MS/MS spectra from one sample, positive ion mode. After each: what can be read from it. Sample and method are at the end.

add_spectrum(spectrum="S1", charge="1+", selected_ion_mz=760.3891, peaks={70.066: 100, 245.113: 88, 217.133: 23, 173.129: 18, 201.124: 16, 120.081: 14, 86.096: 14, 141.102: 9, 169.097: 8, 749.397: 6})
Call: Ion formula probably C36H54N7O11+. It comes off at 4.7 min.
Peak formulas, by exact mass: m/z 70.066 C4H8N+ | m/z 86.096 C5H12N+ | m/z 120.081 C8H10N+ | m/z 141.102 C7H13N2O+ | m/z 169.097 C8H13N2O2+ | m/z 173.129 C8H17N2O2+ | m/z 201.124 C9H17N2O3+ | m/z 217.133 C13H17N2O+ | m/z 245.113 C10H17N2O5+

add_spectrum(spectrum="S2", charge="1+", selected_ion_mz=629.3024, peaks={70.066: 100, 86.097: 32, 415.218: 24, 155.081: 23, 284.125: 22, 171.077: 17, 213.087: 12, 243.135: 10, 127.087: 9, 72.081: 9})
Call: Low-mass fragments fit 171.077 C7H11N2O3+, 155.081 C7H11N2O2+, 127.087 C6H11N2O+, 86.097 C5H12N+, 72.081 C4H10N+, 70.066 C4H8N+. Commonly read as 86.097 (leucine or isoleucine immonium), 70.066 (proline immonium), though other structures fit. It comes off at 4.6 min.

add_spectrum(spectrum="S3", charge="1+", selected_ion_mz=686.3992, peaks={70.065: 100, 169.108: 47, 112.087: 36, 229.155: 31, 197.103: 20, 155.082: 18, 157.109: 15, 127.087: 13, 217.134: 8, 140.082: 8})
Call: [M+H]+ of C33H51N9O7; a weak lead is CCC(C)C(NC(=O)C1CCCN1C(=O)C(Cc1ccccc1)NC(=O)C1CCCN1C(=O)CNC(=O)C(N)CCCNC(=N)N)C(=O)O or something close to it. Class: Polypeptides. It comes off at 4.6 min.
Peak formulas, by exact mass: m/z 70.065 C4H8N+ | m/z 112.087 C5H10N3+ | m/z 127.087 C6H11N2O+ | m/z 140.082 C6H10N3O+ | m/z 155.082 C7H11N2O2+ | m/z 157.109 C6H13N4O+ | m/z 169.108 C7H13N4O+ | m/z 197.103 C8H13N4O2+ | m/z 217.134 C13H17N2O+ | m/z 229.155 C11H21N2O3+
Chance of each structure for C33H51N9O7 [M+H]+: CCC(C)C(NC(=O)C1CCCN1C(=O)C(Cc1ccccc1)NC(=O)C1CCCN1C(=O)CNC(=O)C(N)CCCNC(=N)N)C(=O)O, p=60% | something else, p=40%

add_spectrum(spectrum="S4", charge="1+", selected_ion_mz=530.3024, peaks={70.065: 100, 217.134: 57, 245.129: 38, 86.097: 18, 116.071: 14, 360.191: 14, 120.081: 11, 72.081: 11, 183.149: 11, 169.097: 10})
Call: Low-mass fragments fit 169.097 C8H13N2O2+, 120.081 C8H10N+, 116.071 C5H10NO2+, 86.097 C5H12N+, 72.081 C4H10N+, 70.065 C4H8N+. Commonly read as 86.097 (leucine or isoleucine immonium), 70.065 (proline immonium), though other structures fit. Ranked ion formulas (unconfirmed): C32H40N3O4+ 0.37. It comes off at 4.6 min.

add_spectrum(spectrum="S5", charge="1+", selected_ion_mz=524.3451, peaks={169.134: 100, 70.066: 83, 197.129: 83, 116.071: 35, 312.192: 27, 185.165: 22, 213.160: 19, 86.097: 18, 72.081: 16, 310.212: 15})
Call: [M+H]+ of C26H45N5O6; a weak lead is CC(C)CC(NC(=O)C(N)C(C)C)C(=O)N1CCCC1C(=O)NC(C(=O)N1CCCC1C(=O)O)C(C)C or something close to it. Class: Polypeptides. It comes off at 4.7 min.
Peak formulas, by exact mass: m/z 70.066 C4H8N+ | m/z 72.081 C4H10N+ | m/z 86.097 C5H12N+ | m/z 116.071 C5H10NO2+ | m/z 169.134 C9H17N2O+ | m/z 185.165 C10H21N2O+ | m/z 197.129 C10H17N2O2+ | m/z 213.160 C11H21N2O2+ | m/z 310.212 C16H28N3O3+ | m/z 312.192 C15H26N3O4+
Chance of each structure for C26H45N5O6 [M+H]+: CC(C)CC(NC(=O)C(N)C(C)C)C(=O)N1CCCC1C(=O)NC(C(=O)N1CCCC1C(=O)O)C(C)C, p=61% | CCC(C)C(NC(=O)C(N)C(C)C)C(=O)N1CCCC1C(=O)NC(C(=O)N1CCCC1C(=O)O)C(C)C (in silico), p=3% | something else, p=36%

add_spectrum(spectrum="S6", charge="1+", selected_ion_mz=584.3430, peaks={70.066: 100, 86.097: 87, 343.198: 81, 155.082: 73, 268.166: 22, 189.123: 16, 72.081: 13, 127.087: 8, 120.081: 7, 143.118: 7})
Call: Low-mass fragments fit 155.082 C7H11N2O2+, 143.118 C7H15N2O+, 127.087 C6H11N2O+, 120.081 C8H10N+, 86.097 C5H12N+, 72.081 C4H10N+, 70.066 C4H8N+. Commonly read as 86.097 (leucine or isoleucine immonium), 70.066 (proline immonium), though other structures fit. It comes off at 4.7 min.

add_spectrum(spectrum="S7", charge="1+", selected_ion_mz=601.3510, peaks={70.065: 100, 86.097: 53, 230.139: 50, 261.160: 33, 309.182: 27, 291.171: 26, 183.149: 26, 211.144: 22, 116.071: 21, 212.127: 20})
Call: Low-mass fragments fit 116.071 C5H10NO2+, 86.097 C5H12N+, 70.065 C4H8N+. Commonly read as 86.097 (leucine or isoleucine immonium), 70.065 (proline immonium), though other structures fit. Ranked ion formulas (unconfirmed): C33H49N2O8+ 0.10. It comes off at 4.6 min.

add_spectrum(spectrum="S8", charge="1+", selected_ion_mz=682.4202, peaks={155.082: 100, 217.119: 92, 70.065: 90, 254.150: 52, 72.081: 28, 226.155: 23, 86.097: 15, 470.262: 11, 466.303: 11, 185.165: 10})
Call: Low-mass fragments fit 155.082 C7H11N2O2+, 86.097 C5H12N+, 72.081 C4H10N+, 70.065 C4H8N+. Commonly read as 70.065 (proline immonium), though other structures fit. It comes off at 4.6 min.

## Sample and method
Mass spectrometer: Q Exactive
Preparation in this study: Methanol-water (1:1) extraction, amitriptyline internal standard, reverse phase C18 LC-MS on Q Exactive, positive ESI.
Time: 0 h
Setting: anaerobic
Extract: methanol-water (1:1)
Run type: medium control
Medium: diluted BHI
Method: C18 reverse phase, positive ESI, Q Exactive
Treatment: none (BHI only)
Project: Bacteroides thetaiotaomicron
Keywords: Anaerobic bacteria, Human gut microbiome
